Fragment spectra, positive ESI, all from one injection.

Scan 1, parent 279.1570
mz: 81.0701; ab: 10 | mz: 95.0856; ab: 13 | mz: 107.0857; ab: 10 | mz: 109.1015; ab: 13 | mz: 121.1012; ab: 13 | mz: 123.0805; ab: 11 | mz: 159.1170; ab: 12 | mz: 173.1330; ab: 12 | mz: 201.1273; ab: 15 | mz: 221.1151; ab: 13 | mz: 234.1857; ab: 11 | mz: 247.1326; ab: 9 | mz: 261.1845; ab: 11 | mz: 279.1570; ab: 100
Ion formula probably C14H24NaO4+. Estimated probability 0.55. Elutes at 9.6 min.
Annotated peaks: 81.0701 C6H9+; 95.0856 C7H11+; 107.0857 C8H11+; 109.1015 C8H13+; 121.1012 C9H13+; 159.1170 C12H15+; 173.1330 C13H17+; 201.1273 C14H17O+ (loss of H7NaO3); 221.1151 C11H18NaO3+ (loss of C3H6O); 279.1570 precursor

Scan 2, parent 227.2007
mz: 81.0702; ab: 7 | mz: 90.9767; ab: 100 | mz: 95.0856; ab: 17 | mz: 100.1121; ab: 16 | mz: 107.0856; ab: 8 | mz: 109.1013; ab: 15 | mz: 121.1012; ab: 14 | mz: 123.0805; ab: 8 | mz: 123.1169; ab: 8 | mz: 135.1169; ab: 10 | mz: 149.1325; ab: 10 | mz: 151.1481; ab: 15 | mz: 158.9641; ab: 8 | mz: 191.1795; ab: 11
Likely formula C14H26O2 ([M+H]+, ion C14H27O2+). Some main peaks are unassigned, so the spectrum may be mixed. Elutes at 9.8 min.

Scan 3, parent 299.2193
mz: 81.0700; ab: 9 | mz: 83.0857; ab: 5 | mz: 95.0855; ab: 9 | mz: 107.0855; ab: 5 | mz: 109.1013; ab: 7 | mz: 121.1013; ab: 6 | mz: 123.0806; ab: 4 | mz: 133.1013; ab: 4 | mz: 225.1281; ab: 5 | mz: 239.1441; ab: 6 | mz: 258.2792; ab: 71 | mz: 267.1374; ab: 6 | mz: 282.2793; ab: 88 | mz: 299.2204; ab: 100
The ion is C15H32NaO4+. Another ion of the same compound would help confirm this. Some main peaks are unassigned, so the spectrum may be mixed. Elutes at 10.0 min.

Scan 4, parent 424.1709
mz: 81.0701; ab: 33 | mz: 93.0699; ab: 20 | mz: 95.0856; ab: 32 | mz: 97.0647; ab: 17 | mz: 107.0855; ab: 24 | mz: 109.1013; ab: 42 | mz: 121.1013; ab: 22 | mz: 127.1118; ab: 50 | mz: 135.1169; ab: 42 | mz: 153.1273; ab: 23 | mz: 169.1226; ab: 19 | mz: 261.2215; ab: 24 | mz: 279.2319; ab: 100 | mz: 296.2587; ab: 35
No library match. No formula scored well. By mass alone: 169.1226 C10H17O2+, 153.1273 C10H17O+, 135.1169 C10H15+, 127.1118 C8H15O+, 121.1013 C9H13+, 109.1013 C8H13+, 107.0855 C8H11+, 97.0647 C6H9O+, 95.0856 C7H11+, 93.0699 C7H9+, 81.0701 C6H9+. Elutes at 10.0 min.

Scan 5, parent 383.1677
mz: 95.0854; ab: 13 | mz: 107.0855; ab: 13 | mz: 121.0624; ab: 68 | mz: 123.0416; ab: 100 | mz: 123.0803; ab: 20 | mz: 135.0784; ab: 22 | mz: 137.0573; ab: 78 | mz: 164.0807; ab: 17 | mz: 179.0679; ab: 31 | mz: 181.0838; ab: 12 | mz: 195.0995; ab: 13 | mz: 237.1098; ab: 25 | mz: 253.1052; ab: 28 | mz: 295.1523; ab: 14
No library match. Ranked ion formulas (unconfirmed): C17H28NaO8+, score 0.33. Mass differences fit C6H10O4 to 237.1098. By mass alone: 107.0855 C8H11+, 95.0854 C7H11+. Elutes at 10.0 min.

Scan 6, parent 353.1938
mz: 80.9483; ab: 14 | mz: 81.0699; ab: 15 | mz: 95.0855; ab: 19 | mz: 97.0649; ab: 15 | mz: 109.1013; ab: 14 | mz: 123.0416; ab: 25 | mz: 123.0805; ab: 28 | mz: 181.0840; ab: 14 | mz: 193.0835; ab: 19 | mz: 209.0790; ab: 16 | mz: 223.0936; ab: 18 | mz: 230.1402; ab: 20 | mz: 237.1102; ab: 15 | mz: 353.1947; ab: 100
Ion formula probably C17H30NaO6+. Estimated probability 0.64. Elutes at 9.8 min.
Annotated peaks: 81.0699 C6H9+; 95.0855 C7H11+; 97.0649 C6H9O+; 109.1013 C8H13+; 123.0416 C5H8NaO2+; 181.0840 C8H14NaO3+; 193.0835 C9H14NaO3+; 209.0790 C9H14NaO4+; 223.0936 C10H16NaO4+; 237.1102 C11H18NaO4+; 353.1947 precursor

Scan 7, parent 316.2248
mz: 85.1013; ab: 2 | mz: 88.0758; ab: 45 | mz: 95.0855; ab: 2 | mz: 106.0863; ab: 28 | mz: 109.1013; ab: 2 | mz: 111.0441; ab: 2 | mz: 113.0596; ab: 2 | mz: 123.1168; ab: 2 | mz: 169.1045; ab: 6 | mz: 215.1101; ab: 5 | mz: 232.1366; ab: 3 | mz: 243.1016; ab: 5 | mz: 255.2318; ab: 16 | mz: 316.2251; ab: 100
Ion formula probably C18H31NNaO2+. Another ion of the same compound would help confirm this. Estimated probability 0.90. Elutes at 9.9 min.
Annotated peaks: 85.1013 C6H13+; 88.0758 C4H10NO+; 95.0855 C7H11+; 106.0863 C4H12NO2+; 109.1013 C8H13+; 111.0441 C6H7O2+; 113.0596 C6H9O2+; 123.1168 C9H15+; 316.2251 precursor

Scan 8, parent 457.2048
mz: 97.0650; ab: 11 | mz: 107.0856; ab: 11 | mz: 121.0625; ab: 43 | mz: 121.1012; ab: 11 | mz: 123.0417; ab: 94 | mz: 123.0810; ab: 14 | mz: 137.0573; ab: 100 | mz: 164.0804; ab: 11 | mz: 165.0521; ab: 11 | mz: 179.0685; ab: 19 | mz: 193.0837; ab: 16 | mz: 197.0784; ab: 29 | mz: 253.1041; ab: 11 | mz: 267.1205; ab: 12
Likely formula C20H34O10 ([M+Na]+, ion C20H34NaO10+). Estimated probability 0.87. Elutes at 9.7 min.
Annotated peaks: 97.0650 C6H9O+; 107.0856 C8H11+; 121.0625 C6H10NaO+; 121.1012 C9H13+; 123.0417 C5H8NaO2+; 137.0573 C6H10NaO2+; 165.0521 C7H10NaO3+; 179.0685 C8H12NaO3+; 193.0837 C9H14NaO3+; 197.0784 C8H14NaO4+; 253.1041 C11H18NaO5+; 267.1205 C12H20NaO5+

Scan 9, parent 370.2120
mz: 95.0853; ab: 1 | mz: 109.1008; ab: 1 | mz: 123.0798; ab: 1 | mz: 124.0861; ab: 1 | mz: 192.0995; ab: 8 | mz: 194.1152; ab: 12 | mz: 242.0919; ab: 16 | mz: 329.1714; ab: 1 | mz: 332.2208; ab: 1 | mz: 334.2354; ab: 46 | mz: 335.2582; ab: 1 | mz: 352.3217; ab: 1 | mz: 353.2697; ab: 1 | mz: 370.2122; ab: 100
Ion formula probably C18H34ClNNaO3+. Estimated probability 0.61. Elutes at 10.1 min.
Annotated peaks: 192.0995 C9H15NNaO2+; 194.1152 C9H17NNaO2+; 242.0919 C10H18ClNNaO2+; 334.2354 C18H33NNaO3+ (loss of HCl); 370.2122 precursor

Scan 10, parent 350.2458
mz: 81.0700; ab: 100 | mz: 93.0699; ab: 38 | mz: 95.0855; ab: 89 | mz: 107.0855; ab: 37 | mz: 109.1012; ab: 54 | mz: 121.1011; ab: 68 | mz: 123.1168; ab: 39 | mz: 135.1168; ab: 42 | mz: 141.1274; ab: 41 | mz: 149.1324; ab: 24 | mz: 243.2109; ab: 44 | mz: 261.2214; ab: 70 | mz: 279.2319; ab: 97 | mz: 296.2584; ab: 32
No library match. Ranked ion formulas (unconfirmed): C17H37NO4P+, score 0.66. If C17H37NO4P+: main product ions: 149.1324 C11H17+, 141.1274 C9H17O+, 135.1168 C10H15+, 123.1168 C9H15+, 121.1011 C9H13+, 109.1012 C8H13+, 107.0855 C8H11+, 95.0855 C7H11+, 93.0699 C7H9+, 81.0700 C6H9+. Elutes at 9.8 min.

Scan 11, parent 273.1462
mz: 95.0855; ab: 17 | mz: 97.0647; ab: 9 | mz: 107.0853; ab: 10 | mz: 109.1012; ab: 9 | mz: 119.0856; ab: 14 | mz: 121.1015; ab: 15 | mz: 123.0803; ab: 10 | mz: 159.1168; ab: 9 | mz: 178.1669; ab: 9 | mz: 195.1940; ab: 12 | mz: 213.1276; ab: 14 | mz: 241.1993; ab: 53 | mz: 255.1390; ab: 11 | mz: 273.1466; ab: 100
Likely formula C15H22O3 ([M+Na]+, ion C15H22NaO3+). Another ion of the same compound would help confirm this. Estimated probability 0.91. Elutes at 9.6 min.
Annotated peaks: 95.0855 C7H11+; 97.0647 C6H9O+; 107.0853 C8H11+; 109.1012 C8H13+; 119.0856 C9H11+; 121.1015 C9H13+; 159.1168 C12H15+; 213.1276 C15H17O+ (loss of H5NaO2); 273.1466 precursor

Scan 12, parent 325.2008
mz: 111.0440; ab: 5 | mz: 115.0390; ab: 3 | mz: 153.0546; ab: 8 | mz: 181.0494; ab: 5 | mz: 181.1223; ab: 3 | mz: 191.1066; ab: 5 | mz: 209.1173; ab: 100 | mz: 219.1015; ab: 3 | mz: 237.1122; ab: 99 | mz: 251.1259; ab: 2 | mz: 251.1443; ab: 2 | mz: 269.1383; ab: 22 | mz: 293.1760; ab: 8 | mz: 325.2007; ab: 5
Likely formula C18H28O5 ([M+H]+, ion C18H29O5+). Estimated probability 0.84. Elutes at 10.1 min.
Annotated peaks: 111.0440 C6H7O2+; 153.0546 C8H9O3+; 181.0494 C9H9O4+; 191.1066 C12H15O2+; 209.1173 C12H17O3+; 237.1122 C13H17O4+ (loss of C5H12O); 269.1383 C14H21O5+ (loss of C4H8); 325.2007 precursor

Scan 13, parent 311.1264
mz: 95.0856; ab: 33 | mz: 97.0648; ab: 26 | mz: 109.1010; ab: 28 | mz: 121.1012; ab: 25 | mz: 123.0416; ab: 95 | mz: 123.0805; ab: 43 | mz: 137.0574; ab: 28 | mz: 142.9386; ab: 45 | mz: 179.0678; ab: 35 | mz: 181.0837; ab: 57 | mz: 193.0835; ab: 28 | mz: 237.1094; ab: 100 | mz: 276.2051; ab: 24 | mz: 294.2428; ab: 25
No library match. No formula scored well. By mass alone: 121.1012 C9H13+, 109.1010 C8H13+, 97.0648 C6H9O+, 95.0856 C7H11+. Elutes at 9.9 min.

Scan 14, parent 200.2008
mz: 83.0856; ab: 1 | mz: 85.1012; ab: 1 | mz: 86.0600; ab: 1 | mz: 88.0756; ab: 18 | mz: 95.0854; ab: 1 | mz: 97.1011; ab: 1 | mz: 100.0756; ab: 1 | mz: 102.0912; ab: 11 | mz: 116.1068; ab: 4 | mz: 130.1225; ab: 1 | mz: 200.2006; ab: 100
Likely Dodecanamide, CCCCCCCCCCCC(N)=O or a close isomer (C12H25NO, [M+H]+). Likely class: Fatty Acyls. Estimated probability 0.82. Elutes at 10.1 min.
Annotated peaks: 83.0856 C6H11+; 88.0756 C4H10NO+; 100.0756 C5H10NO+; 102.0912 C5H12NO+ (loss of C7H14); 116.1068 C6H14NO+ (loss of C6H12); 130.1225 C7H16NO+ (loss of C5H10); 200.2006 precursor
Ranked candidates for C12H25NO [M+H]+: Dodecanamide, CCCCCCCCCCCC(N)=O, p=0.82; none of these, p=0.18

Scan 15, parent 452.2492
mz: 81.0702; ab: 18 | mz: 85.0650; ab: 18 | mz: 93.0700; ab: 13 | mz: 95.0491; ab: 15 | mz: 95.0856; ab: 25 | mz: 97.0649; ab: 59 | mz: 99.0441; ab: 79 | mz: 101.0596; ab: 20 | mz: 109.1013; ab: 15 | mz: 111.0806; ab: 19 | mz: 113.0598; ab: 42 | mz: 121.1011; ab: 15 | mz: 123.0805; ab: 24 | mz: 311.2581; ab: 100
Likely formula C20H34O10 ([M+NH4]+, ion C20H38NO10+). Estimated probability 0.73. Elutes at 9.7 min.
Annotated peaks: 81.0702 C6H9+; 85.0650 C5H9O+; 93.0700 C7H9+; 95.0491 C6H7O+; 95.0856 C7H11+; 97.0649 C6H9O+; 99.0441 C5H7O2+; 101.0596 C5H9O2+; 109.1013 C8H13+; 111.0806 C7H11O+; 113.0598 C6H9O2+; 121.1011 C9H13+; 311.2581 C19H35O3+

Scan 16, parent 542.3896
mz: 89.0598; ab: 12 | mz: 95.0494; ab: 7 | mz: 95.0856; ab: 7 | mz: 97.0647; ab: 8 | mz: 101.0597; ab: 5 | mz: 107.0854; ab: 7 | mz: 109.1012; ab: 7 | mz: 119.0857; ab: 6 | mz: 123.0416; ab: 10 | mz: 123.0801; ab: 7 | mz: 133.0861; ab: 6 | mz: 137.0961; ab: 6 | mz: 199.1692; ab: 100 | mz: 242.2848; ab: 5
[M+NH4]+ of C26H52O10; best candidate, uncertain: CCCCCCCCCC(=O)OCCOCCOCCOCCOCCOCCOCCOCCO. Likely class: Fatty Acyls. Estimated probability 0.68. Elutes at 10.1 min.
Annotated peaks: 89.0598 C4H9O2+; 95.0494 C6H7O+; 95.0856 C7H11+; 97.0647 C6H9O+; 101.0597 C5H9O2+; 107.0854 C8H11+; 109.1012 C8H13+; 119.0857 C9H11+; 133.0861 C6H13O3+; 137.0961 C9H13O+; 199.1692 C12H23O2+; 242.2848 C16H36N+
Ranked candidates for C26H52O10 [M+NH4]+: CCCCCCCCCC(=O)OCCOCCOCCOCCOCCOCCOCCOCCO, p=0.68; none of these, p=0.32

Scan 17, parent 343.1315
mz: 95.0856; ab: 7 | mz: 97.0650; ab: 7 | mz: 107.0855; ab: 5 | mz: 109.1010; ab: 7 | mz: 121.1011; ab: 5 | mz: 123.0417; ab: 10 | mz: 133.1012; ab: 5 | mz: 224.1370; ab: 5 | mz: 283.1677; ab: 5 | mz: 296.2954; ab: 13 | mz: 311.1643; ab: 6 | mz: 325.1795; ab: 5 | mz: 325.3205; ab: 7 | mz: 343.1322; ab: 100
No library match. No formula scored well. By mass alone: 133.1012 C10H13+, 121.1011 C9H13+, 109.1010 C8H13+, 107.0855 C8H11+, 97.0650 C6H9O+, 95.0856 C7H11+. Elutes at 10.0 min.

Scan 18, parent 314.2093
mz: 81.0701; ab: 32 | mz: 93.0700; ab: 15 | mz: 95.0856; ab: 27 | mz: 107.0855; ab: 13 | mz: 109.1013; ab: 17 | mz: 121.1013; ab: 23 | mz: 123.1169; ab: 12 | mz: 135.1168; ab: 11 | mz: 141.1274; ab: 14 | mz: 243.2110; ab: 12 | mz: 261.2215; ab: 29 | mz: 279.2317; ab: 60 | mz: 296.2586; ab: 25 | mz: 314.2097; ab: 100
The ion is C18H29NNaO2+. Another ion of the same compound would help confirm this. Estimated probability 0.96. Elutes at 9.8 min.
Annotated peaks: 81.0701 C6H9+; 93.0700 C7H9+; 95.0856 C7H11+; 107.0855 C8H11+; 109.1013 C8H13+; 121.1013 C9H13+; 123.1169 C9H15+; 135.1168 C10H15+; 141.1274 C9H17O+; 243.2110 C18H27+ (loss of H2NNaO2); 261.2215 C18H29O+ (loss of NNaO); 314.2097 precursor

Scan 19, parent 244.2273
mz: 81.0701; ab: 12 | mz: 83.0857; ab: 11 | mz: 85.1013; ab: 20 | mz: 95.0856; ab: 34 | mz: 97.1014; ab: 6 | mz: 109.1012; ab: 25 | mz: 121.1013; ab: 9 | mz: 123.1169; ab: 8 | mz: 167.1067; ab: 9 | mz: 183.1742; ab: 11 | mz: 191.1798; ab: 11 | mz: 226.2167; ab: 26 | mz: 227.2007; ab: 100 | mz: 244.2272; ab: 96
Likely N-lauroylethanolamine, CCCCCCCCCCCC(=O)NCCO or a close isomer (C14H29NO2, [M+H]+). Likely class: Organonitrogen compounds. Estimated probability 0.70. Elutes at 9.8 min.
Annotated peaks: 81.0701 C6H9+; 83.0857 C6H11+; 85.1013 C6H13+; 95.0856 C7H11+; 97.1014 C7H13+; 109.1012 C8H13+; 121.1013 C9H13+; 123.1169 C9H15+; 183.1742 C12H23O+ (loss of C2H7NO); 191.1798 C14H23+ (loss of 2 H2O + NH3); 226.2167 C14H28NO+ (loss of H2O); 227.2007 C14H27O2+ (loss of NH3); 244.2272 precursor

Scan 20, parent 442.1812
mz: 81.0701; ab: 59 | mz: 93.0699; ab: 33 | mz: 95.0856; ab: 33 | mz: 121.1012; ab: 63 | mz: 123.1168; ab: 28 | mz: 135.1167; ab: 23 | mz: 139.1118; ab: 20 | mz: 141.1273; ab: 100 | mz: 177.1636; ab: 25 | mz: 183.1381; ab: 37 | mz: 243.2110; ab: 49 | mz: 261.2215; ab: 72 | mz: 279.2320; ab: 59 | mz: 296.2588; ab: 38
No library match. Ranked ion formulas (unconfirmed): C21H33NO5PS+, score 0.10. By mass alone: 141.1273 C9H17O+, 139.1118 C9H15O+, 135.1167 C10H15+, 123.1168 C9H15+, 121.1012 C9H13+, 95.0856 C7H11+, 93.0699 C7H9+, 81.0701 C6H9+. Elutes at 10.1 min.

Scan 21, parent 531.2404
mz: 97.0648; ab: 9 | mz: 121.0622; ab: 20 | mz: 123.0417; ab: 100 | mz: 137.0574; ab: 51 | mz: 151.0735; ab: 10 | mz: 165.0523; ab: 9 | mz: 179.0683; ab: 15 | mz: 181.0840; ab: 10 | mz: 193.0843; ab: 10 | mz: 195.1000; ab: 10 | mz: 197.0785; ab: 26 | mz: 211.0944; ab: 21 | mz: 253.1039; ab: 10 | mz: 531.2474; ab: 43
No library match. No formula scored well. By mass alone: 97.0648 C6H9O+. Elutes at 9.7 min.

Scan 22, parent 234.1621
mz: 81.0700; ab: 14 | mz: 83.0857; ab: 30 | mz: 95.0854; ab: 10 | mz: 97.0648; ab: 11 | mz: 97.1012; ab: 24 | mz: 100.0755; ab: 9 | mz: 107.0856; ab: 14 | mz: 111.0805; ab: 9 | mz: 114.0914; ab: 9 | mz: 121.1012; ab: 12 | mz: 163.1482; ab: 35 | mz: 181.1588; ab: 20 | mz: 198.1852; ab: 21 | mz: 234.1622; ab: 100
Ion formula probably C12H25ClNO+. Estimated probability 0.79. Elutes at 9.8 min.
Annotated peaks: 81.0700 C6H9+; 83.0857 C6H11+; 95.0854 C7H11+; 97.0648 C6H9O+; 97.1012 C7H13+; 100.0755 C5H10NO+; 107.0856 C8H11+; 111.0805 C7H11O+; 114.0914 C6H12NO+; 121.1012 C9H13+; 198.1852 C12H24NO+ (loss of HCl); 234.1622 precursor

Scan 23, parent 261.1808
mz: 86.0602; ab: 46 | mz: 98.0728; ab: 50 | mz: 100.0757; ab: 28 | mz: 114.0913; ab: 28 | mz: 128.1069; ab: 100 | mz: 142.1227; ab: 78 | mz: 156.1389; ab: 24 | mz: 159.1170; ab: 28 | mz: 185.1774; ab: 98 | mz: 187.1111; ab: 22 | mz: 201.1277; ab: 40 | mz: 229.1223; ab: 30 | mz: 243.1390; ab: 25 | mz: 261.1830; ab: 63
Likely formula C12H24N2O4 ([M+H]+, ion C12H25N2O4+). Estimated probability 0.86. Elutes at 9.7 min.
Annotated peaks: 86.0602 C4H8NO+; 100.0757 C5H10NO+; 114.0913 C6H12NO+; 128.1069 C7H14NO+; 142.1227 C8H16NO+; 156.1389 C9H18NO+; 261.1830 precursor

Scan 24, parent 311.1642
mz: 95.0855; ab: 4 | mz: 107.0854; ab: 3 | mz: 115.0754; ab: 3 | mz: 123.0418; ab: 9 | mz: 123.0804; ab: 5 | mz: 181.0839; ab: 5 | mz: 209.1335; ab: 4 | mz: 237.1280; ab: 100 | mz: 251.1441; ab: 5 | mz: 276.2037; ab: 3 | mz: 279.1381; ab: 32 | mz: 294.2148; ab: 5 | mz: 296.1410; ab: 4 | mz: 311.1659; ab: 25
Ion formula probably C20H23O3+. Estimated probability 0.83. Elutes at 9.7 min.
Annotated peaks: 237.1280 C17H17O+ (loss of C3H6O2); 251.1441 C18H19O+ (loss of C2H4O2); 279.1381 C19H19O2+ (loss of CH4O); 311.1659 precursor

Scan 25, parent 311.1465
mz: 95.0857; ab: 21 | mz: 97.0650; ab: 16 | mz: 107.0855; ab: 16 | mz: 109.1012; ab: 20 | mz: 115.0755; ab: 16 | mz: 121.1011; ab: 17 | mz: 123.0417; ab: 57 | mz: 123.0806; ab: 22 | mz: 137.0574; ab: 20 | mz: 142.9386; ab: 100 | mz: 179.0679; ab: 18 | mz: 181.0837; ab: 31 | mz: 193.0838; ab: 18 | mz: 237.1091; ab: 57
Likely formula C14H24O6 ([M+Na]+, ion C14H24NaO6+). Estimated probability 0.90. Elutes at 9.9 min.
Annotated peaks: 95.0857 C7H11+; 97.0650 C6H9O+; 107.0855 C8H11+; 109.1012 C8H13+; 115.0755 C6H11O2+; 121.1011 C9H13+; 123.0417 C5H8NaO2+; 137.0574 C6H10NaO2+; 179.0679 C8H12NaO3+; 181.0837 C8H14NaO3+; 193.0838 C9H14NaO3+; 237.1091 C11H18NaO4+ (loss of C3H6O2)

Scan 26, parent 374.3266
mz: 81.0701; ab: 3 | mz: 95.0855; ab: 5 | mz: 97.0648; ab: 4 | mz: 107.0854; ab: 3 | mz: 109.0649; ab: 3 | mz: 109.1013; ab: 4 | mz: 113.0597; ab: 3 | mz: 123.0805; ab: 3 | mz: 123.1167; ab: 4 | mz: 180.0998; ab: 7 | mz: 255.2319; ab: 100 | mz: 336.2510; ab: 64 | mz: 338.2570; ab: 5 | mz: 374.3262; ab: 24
Ion formula probably C21H44NO4+. The call may need more than this one scan. Estimated probability 0.58. Elutes at 10.0 min.
Annotated peaks: 95.0855 C7H11+; 109.1013 C8H13+; 123.1167 C9H15+; 255.2319 C16H31O2+; 374.3262 precursor
Ranked candidates for C21H40O4 [M+NH4]+: CCCCC(CC)C(=O)OCC(C)(C)COC(=O)C(CC)CCCC, p=0.13; 1-(2-ethylhexanoyloxy)pentyl 2-ethylhexanoate, CCCCC(OC(=O)C(CC)CCCC)OC(=O)C(CC)CCCC, p=0.03; none of these, p=0.84

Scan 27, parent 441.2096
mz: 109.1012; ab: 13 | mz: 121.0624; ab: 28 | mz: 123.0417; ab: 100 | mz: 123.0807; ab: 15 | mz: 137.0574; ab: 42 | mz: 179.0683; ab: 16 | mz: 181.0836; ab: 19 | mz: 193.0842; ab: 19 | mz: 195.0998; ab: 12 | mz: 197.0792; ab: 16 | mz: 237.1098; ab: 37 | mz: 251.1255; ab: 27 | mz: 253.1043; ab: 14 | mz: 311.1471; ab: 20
Likely formula C20H34O9 ([M+Na]+, ion C20H34NaO9+). Estimated probability 0.85. Elutes at 10.2 min.
Annotated peaks: 109.1012 C8H13+; 121.0624 C6H10NaO+; 123.0417 C5H8NaO2+; 137.0574 C6H10NaO2+; 179.0683 C8H12NaO3+; 181.0836 C8H14NaO3+; 193.0842 C9H14NaO3+; 195.0998 C9H16NaO3+; 197.0792 C8H14NaO4+; 237.1098 C11H18NaO4+; 251.1255 C12H20NaO4+; 253.1043 C11H18NaO5+; 311.1471 C14H24NaO6+

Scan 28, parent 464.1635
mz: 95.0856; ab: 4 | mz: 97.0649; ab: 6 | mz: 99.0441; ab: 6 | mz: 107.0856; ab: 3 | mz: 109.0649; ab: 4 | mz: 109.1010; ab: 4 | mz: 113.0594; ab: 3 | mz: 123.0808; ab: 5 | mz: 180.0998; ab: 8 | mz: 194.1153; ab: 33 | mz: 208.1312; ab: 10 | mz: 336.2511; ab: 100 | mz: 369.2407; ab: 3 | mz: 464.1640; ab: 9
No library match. No formula scored well. By mass alone: 99.0441 C5H7O2+, 97.0649 C6H9O+. Elutes at 10.0 min.

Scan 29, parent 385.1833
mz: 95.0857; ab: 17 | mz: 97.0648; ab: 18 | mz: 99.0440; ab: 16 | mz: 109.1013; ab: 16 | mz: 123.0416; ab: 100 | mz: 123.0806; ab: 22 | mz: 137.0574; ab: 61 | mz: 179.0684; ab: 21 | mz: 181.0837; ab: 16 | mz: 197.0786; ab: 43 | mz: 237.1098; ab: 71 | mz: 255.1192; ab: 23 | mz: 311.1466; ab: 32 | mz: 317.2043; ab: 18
Ion formula probably C17H30NaO8+. Estimated probability 0.62. Elutes at 10.2 min.
Annotated peaks: 95.0857 C7H11+; 97.0648 C6H9O+; 99.0440 C5H7O2+; 109.1013 C8H13+; 123.0416 C5H8NaO2+; 137.0574 C6H10NaO2+; 179.0684 C8H12NaO3+; 181.0837 C8H14NaO3+; 197.0786 C8H14NaO4+; 237.1098 C11H18NaO4+; 311.1466 C14H24NaO6+ (loss of C3H6O2)

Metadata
Source given for the study: environmental samples
MS platform: Q Exactive
Study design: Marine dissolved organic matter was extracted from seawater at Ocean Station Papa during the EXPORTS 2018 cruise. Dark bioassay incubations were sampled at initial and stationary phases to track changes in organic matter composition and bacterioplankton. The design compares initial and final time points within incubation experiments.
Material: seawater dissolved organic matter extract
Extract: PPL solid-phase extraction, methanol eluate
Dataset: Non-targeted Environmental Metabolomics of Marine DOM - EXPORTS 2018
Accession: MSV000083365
